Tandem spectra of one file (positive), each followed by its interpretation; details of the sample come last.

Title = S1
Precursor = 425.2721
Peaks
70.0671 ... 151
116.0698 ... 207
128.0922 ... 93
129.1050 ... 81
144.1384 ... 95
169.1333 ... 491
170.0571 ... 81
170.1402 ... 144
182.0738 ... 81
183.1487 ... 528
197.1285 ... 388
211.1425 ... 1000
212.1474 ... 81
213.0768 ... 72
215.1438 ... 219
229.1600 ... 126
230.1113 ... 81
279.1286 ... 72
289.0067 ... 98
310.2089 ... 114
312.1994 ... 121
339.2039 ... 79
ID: C21H37N4O5+; most likely C21H36N4O5 as [M+H]+. No structure assigned. Retention 2.5 min.
Fragment ions: 116.0698: C5H10NO2+; 144.1384: C8H18NO+; 169.1333: C9H17N2O+; 170.0571: C6H8N3O3+; 183.1487: C10H19N2O+; 197.1285: C10H17N2O2+; 215.1438: C15H19O+; 229.1600: C16H21O+; 230.1113: C9H16N3O4+; 310.2089: C16H28N3O3+; 312.1994: C20H26NO2+
Possible structures for C21H36N4O5 [M+H]+ (probability): CC(C)CC(N)C(=O)N1CCCC1C(=O)NC(C(=O)N1CCCC1C(=O)O)C(C)C (in silico), p=14%; CCC(C)C(N)C(=O)N1CCCC1C(=O)NC(C(=O)N1CCCC1C(=O)O)C(C)C (in silico), p=4%; none of these, p=82%

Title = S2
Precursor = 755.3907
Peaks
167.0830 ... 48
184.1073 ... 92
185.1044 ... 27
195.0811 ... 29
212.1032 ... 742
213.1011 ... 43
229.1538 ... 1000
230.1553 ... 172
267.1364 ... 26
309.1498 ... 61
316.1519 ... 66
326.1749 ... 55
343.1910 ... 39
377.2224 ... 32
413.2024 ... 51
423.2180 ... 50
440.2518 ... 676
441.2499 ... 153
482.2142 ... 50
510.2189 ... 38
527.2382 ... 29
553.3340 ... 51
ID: C33H55N8O12+; most likely C33H54N8O12 as [M+H]+. No structure assigned. Retention 2.6 min.
Fragment ions: 167.0830: C8H11N2O2+; 184.1073: C8H14N3O2+; 212.1032: C9H14N3O3+; 213.1011: C13H13N2O+

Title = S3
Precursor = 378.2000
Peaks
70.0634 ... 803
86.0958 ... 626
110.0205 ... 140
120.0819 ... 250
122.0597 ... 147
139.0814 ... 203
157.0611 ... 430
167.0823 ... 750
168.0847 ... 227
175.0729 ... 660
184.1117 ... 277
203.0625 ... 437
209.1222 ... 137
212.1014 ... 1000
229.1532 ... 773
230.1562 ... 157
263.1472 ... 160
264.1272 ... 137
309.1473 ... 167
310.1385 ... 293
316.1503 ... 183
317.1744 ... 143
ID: Best ion formula, uncertain: C19H28N3O5+. This scan alone may not settle the call. Retention 2.6 min.
Fragment ions: 70.0634: C4H8N+; 86.0958: C5H12N+; 120.0819: C8H10N+; 122.0597: C7H8NO+; 157.0611: C6H9N2O3+; 167.0823: C8H11N2O2+; 175.0729: C6H11N2O4+; 184.1117: C13H14N+; 212.1014: C9H14N3O3+; 229.1532: C11H21N2O3+; 310.1385: C14H20N3O5+ (C5H8 lost)

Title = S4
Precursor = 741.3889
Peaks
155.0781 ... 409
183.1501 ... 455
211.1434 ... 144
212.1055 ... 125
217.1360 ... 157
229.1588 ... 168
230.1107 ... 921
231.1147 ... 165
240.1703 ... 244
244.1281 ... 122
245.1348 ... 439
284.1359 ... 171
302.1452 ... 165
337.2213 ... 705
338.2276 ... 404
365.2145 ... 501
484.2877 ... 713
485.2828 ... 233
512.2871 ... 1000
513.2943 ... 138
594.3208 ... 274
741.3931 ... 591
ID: [M+H]+ of C36H52N8O9; a weak lead is CCC(C)C(NC(=O)C1CCCN1C(=O)CNC(=O)C1CCCN1C(=O)C(N)Cc1ccccc1)C(=O)N1CCCC1C(=O)NC(CC(N)=O)C(=O)O or something close to it. Class: Polypeptides. Retention 2.6 min.
Fragment ions: 183.1501: C10H19N2O+; 217.1360: C13H17N2O+; 229.1588: C16H21O+; 240.1703: C12H22N3O2+; 741.3931: C36H53N8O9+ precursor
Possible structures for C36H52N8O9 [M+H]+ (probability): CCC(C)C(NC(=O)C1CCCN1C(=O)CNC(=O)C1CCCN1C(=O)C(N)Cc1ccccc1)C(=O)N1CCCC1C(=O)NC(CC(N)=O)C(=O)O, p=66%; none of these, p=34%

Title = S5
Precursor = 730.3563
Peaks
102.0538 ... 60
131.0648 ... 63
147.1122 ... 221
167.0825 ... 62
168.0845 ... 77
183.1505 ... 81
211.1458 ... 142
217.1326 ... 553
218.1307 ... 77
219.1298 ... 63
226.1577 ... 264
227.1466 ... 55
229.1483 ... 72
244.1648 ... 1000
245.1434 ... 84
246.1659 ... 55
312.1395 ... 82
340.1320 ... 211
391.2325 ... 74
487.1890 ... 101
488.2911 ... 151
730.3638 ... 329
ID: C35H52N7O8S+; most likely C35H51N7O8S as [M+H]+. No structure assigned. Class: Carboxylic acids and derivatives. Retention 2.7 min.
Fragment ions: 102.0538: C4H8NO2+; 131.0648: C5H11N2S+; 147.1122: C6H15N2O2+; 167.0825: C8H11N2O2+; 183.1505: C10H19N2O+; 217.1326: C13H17N2O+; 226.1577: C16H20N+; 229.1483: C10H21N4S+; 244.1648: C11H22N3O3+; 245.1434: C10H21N4OS+; 730.3638: C35H52N7O8S+ precursor

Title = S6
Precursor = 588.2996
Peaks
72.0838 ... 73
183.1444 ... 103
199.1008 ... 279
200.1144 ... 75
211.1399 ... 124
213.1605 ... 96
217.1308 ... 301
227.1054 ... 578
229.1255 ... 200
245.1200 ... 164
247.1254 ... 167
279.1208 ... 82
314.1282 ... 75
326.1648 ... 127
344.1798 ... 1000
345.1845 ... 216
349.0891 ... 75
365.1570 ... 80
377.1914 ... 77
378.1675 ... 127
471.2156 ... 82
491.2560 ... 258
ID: C29H42N5O8+; most likely C29H41N5O8 as [M+H]+. No structure assigned. This scan alone may not settle the call. Retention 2.7 min.
Fragment ions: 200.1144: C7H14N5O2+; 211.1399: C6H19N4O4+; 213.1605: C11H21N2O2+; 227.1054: C15H15O2+; 247.1254: C17H15N2+; 349.0891: C17H17O8+; 471.2156: C25H31N2O7+

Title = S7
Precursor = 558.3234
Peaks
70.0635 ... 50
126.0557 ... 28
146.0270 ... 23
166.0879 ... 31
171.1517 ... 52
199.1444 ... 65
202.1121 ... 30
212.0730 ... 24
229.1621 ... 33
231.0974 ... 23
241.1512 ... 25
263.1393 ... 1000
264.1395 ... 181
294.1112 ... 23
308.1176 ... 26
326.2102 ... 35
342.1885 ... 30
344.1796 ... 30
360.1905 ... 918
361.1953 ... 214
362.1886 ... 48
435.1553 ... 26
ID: Likely CC(C)C(N)C(=O)NC(C(=O)N1CCCC1C(=O)N1CCCC1C(=O)NC(Cc1ccccc1)C(=O)O)C(C)C or a close isomer (C29H43N5O6, [M+H]+). Class: Polypeptides. Retention 2.8 min.
Fragment ions: 70.0635: C4H8N+; 199.1444: C10H19N2O2+; 263.1393: C14H19N2O3+; 264.1395: C18H18NO+
Possible structures for C29H43N5O6 [M+H]+ (probability): CC(C)C(N)C(=O)NC(C(=O)N1CCCC1C(=O)N1CCCC1C(=O)NC(Cc1ccccc1)C(=O)O)C(C)C, p=76%; none of these, p=24%

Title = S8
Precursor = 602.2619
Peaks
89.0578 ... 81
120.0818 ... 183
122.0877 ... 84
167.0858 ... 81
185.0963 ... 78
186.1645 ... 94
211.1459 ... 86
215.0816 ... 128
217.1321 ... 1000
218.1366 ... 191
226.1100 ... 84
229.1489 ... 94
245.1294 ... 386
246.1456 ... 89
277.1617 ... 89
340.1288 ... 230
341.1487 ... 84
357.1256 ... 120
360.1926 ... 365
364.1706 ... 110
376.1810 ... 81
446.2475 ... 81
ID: C29H40N5O7S+; most likely C29H39N5O7S as [M+H]+. No structure assigned. This scan alone may not settle the call. Retention 3.0 min.
Fragment ions: 120.0818: C8H10N+; 185.0963: C13H13O+; 229.1489: C10H21N4S+; 246.1456: C10H20N3O4+
Possible structures for C29H39N5O7S [M+H]+ (probability): CSCCC(NC(=O)C1CCC(=O)N1)C(=O)N1CCCC1C(=O)NC(Cc1ccccc1)C(=O)N1CCCC1C(=O)O (in silico), p=16%; none of these, p=84%

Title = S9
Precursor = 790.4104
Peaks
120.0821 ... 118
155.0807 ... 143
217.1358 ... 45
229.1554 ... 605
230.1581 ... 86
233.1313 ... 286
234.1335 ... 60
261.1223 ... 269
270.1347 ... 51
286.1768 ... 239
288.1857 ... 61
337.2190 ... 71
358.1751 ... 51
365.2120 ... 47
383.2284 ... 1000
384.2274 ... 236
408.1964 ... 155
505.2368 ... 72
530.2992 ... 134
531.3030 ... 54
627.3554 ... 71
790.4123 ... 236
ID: Likely CCC(C)C(NC(=O)C1CCCN1C(=O)CNC(=O)C1CCCN1C(=O)C(Cc1ccccc1)NC(=O)C1CCCN1C(=O)C(N)Cc1ccc(O)cc1)C(=O)O or a close isomer (C41H55N7O9, [M+H]+). Retention 3.1 min.
Fragment ions: 120.0821: C8H10N+; 155.0807: C7H11N2O2+; 217.1358: C13H17N2O+; 229.1554: C11H21N2O3+; 233.1313: C18H17+; 790.4123: C41H56N7O9+ precursor
Possible structures for C41H55N7O9 [M+H]+ (probability): CCC(C)C(NC(=O)C1CCCN1C(=O)CNC(=O)C1CCCN1C(=O)C(Cc1ccccc1)NC(=O)C1CCCN1C(=O)C(N)Cc1ccc(O)cc1)C(=O)O, p=71%; none of these, p=29%

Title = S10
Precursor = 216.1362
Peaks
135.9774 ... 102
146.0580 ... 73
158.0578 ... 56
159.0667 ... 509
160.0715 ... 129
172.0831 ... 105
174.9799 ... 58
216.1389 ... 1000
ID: C14H18NO+; most likely C14H17NO as [M+H]+. No structure assigned. Retention 3.3 min.

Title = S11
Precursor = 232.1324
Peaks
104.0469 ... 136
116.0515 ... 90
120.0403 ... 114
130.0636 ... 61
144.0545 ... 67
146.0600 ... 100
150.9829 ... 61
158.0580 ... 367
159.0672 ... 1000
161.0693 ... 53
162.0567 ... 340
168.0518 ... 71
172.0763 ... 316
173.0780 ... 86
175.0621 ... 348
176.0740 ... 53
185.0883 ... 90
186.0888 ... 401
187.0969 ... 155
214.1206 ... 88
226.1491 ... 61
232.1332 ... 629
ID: Tentatively 1-hydroxy-2-pentylquinolin-4-one, CCCCCc1cc(=O)c2ccccc2n1O (C14H17NO2, [M+H]+). Class: Quinolines and derivatives. Retention 3.5 min.
Fragment ions: 130.0636: C9H8N+; 146.0600: C9H8NO+ (C5H10O lost); 162.0567: C9H8NO2+ (C5H10 lost); 172.0763: C11H10NO+ (C3H8O lost); 214.1206: C14H16NO+ (H2O lost); 232.1332: C14H18NO2+ precursor
Possible structures for C14H17NO2 [M+H]+ (probability): 1-hydroxy-2-pentylquinolin-4-one, CCCCCc1cc(=O)c2ccccc2n1O, p=55%; none of these, p=45%

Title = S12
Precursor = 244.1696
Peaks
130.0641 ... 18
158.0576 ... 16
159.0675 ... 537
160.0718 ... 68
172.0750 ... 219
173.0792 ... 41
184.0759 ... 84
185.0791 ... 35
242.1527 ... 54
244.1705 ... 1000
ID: Tentatively HHQ, CCCCCCCc1cc(=O)c2ccccc2[nH]1 (C16H21NO, [M+H]+). This scan alone may not settle the call. Retention 4.0 min.
Fragment ions: 172.0750: C11H10NO+ (C5H12 lost); 244.1705: C16H22NO+ precursor
Possible structures for C16H21NO [M+H]+ (probability): HHQ, CCCCCCCc1cc(=O)c2ccccc2[nH]1, p=67%; none of these, p=33%

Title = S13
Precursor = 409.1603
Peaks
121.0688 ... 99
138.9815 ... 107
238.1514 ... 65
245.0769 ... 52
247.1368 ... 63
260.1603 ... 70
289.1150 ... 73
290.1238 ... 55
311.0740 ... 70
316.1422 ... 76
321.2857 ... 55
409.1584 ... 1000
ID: Best ion formula, uncertain: C22H26NaO6+. This scan alone may not settle the call. Retention 4.0 min.

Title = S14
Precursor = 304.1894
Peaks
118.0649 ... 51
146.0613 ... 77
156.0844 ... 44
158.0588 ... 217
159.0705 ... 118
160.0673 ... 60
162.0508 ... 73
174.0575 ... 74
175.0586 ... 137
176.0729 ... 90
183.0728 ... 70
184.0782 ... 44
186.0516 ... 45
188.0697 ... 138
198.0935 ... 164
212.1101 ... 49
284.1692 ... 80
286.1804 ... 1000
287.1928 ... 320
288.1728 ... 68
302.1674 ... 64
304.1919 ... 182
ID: Best ion formula, uncertain: C18H26NO3+. Retention 4.1 min.
Fragment ions: 118.0649: C8H8N+; 146.0613: C9H8NO+; 158.0588: C10H8NO+; 188.0697: C11H10NO2+; 286.1804: C18H24NO2+ (H2O lost); 304.1919: C18H26NO3+ precursor

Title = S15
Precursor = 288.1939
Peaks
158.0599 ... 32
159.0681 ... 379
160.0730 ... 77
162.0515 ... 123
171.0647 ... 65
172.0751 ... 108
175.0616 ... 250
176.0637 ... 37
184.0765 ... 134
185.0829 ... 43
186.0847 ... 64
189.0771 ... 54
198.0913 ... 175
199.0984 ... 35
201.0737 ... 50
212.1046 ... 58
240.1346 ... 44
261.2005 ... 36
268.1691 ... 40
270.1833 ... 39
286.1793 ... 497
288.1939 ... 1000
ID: The ion is C18H26NO2+. Retention 4.2 min.

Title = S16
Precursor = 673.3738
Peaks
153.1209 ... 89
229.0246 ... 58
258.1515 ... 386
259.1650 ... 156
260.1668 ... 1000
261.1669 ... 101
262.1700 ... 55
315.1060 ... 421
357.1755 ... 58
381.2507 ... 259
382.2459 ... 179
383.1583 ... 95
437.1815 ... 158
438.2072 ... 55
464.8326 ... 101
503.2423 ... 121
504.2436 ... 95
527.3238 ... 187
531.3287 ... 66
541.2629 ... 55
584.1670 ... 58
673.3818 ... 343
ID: The ion is C32H58NaO13+. This scan alone may not settle the call. Much of the strong signal is not assigned to this ion. Retention 4.4 min.

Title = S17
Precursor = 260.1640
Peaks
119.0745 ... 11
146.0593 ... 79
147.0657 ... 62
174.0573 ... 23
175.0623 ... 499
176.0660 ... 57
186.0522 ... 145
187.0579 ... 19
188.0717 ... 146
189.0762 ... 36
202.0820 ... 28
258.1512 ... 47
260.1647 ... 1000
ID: C16H22NO2+; most likely C16H21NO2 as [M+H]+. No structure assigned. Retention 4.4 min.
Fragment ions: 146.0593: C9H8NO+; 188.0717: C11H10NO2+ (C5H12 lost); 260.1647: C16H22NO2+ precursor
Possible structures for C16H21NO2 [M+H]+ (probability): 2-heptyl-3-hydroxy-4(1H)-Quinolone, CCCCCCCc1nc2ccccc2c(O)c1O, p=25%; none of these, p=75%

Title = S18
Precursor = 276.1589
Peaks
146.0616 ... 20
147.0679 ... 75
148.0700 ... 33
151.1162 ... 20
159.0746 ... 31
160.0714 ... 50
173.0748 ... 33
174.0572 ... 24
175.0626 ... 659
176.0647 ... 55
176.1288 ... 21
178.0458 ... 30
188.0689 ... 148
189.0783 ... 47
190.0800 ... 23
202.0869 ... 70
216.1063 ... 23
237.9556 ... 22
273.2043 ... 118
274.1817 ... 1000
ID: C16H22NO3+; most likely C16H21NO3 as [M+H]+. No structure assigned. Retention 4.5 min.

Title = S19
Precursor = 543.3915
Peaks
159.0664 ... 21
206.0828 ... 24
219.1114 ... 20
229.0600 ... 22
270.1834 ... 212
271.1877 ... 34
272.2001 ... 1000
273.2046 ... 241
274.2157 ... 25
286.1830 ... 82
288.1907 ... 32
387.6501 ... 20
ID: Best ion formula, uncertain: C36H51N2O2+. Retention 4.6 min.
Fragment ions: 270.1834: C18H24NO+; 272.2001: C18H26NO+; 286.1830: C18H24NO2+

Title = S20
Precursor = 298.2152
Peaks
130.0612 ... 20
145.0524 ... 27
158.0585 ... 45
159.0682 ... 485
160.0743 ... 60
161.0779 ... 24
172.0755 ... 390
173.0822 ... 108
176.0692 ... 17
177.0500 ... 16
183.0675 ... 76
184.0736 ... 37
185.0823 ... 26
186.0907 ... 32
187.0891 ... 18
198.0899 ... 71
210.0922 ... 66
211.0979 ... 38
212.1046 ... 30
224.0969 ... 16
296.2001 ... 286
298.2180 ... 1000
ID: [M+H]+ of C20H27NO; a weak lead is CCCCCCCCC=CCc1cc(=O)c2ccccc2[nH]1 or something close to it. Class: Quinolines and derivatives. Retention 4.8 min.
Fragment ions: 158.0585: C10H8NO+; 172.0755: C11H10NO+; 186.0907: C12H12NO+; 198.0899: C13H12NO+; 212.1046: C14H14NO+ (C6H14 lost); 298.2180: C20H28NO+ precursor
Possible structures for C20H27NO [M+H]+ (probability): CCCCCCCCC=CCc1cc(=O)c2ccccc2[nH]1, p=50%; 2-[(E)-dec-1-enyl]-1-methylquinolin-4-one, CCCCCCCCC=Cc1cc(=O)c2ccccc2n1C, p=6%; 2-octyl-1-prop-1-enylquinolin-4-one, CC=Cn1c(CCCCCCCC)cc(=O)c2ccccc21, p=4%; none of these, p=40%

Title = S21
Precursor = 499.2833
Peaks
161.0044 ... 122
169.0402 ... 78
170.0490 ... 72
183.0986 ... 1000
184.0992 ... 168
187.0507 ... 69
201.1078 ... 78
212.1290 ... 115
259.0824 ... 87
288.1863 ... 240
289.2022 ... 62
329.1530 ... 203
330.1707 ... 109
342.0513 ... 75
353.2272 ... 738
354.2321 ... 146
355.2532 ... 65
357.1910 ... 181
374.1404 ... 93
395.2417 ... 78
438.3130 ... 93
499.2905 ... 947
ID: [M+Na]+ of C24H44O9; a weak lead is CCCCCCCC(CC(=O)O)OC(=O)CC(CCCCC)OC1OC(C)C(O)C(O)C1O or something close to it. Class: Fatty Acyls. Retention 4.8 min.
Fragment ions: 161.0044: C3H6NaO6+; 183.0986: C8H16NaO3+; 201.1078: C8H18NaO4+; 259.0824: C11H15O7+; 289.2022: C15H29O5+; 329.1530: C14H26NaO7+; 353.2272: C18H34NaO5+; 499.2905: C24H44NaO9+ precursor
Possible structures for C24H44O9 [M+Na]+ (probability): CCCCCCCC(CC(=O)O)OC(=O)CC(CCCCC)OC1OC(C)C(O)C(O)C1O, p=27%; none of these, p=73%

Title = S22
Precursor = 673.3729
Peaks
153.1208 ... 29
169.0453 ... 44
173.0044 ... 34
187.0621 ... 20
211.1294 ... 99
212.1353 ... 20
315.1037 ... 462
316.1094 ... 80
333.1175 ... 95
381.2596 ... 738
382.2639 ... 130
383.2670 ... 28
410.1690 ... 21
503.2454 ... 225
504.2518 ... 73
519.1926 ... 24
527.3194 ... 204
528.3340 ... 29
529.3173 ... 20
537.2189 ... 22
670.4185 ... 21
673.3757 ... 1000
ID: [M+Na]+ of C32H58O13; a weak lead is Rha-Rha-C10-C10, CCCCCCCC(CC(=O)O)OC(=O)CC(CCCCCCC)OC1OC(C)C(O)C(O)C1OC1OC(C)C(O)C(O)C1O or something close to it. Class: Fatty Acyls. Retention 4.9 min.
Fragment ions: 169.0453: C6H10NaO4+; 173.0044: C4H6NaO6+; 211.1294: C10H20NaO3+; 527.3194: C26H48NaO9+; 673.3757: C32H58NaO13+ precursor
Possible structures for C32H58O13 [M+Na]+ (probability): Rha-Rha-C10-C10, CCCCCCCC(CC(=O)O)OC(=O)CC(CCCCCCC)OC1OC(C)C(O)C(O)C1OC1OC(C)C(O)C(O)C1O, p=65%; CCCCCCCC(CC(=O)O)OC(=O)CC(CCCCCCC)OC1OC(C)C(O)C(OC2OC(C)C(O)C(O)C2O)C1O, p=6%; CCCCCCCC(CC(=O)O)OC(=O)CC(CCCCCCC)OC1(OC2OC(C)C(O)C(O)C2O)COC(C)C(O)C1O, p=5%; CCCCCC(C)C(CC(=O)O)OC(=O)CC(OC1OC(C)C(O)C(O)C1OC1OC(C)C(O)C(O)C1O)C(C)CCCCC, p=4%; none of these, p=20%

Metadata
Sample origin: Pseudomonas aeruginosa
Acquired on: microTOF LC
Preparation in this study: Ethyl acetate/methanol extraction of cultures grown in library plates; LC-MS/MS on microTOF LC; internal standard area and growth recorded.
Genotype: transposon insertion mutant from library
Extract: ethyl acetate/methanol
Strain: PA14
Dataset: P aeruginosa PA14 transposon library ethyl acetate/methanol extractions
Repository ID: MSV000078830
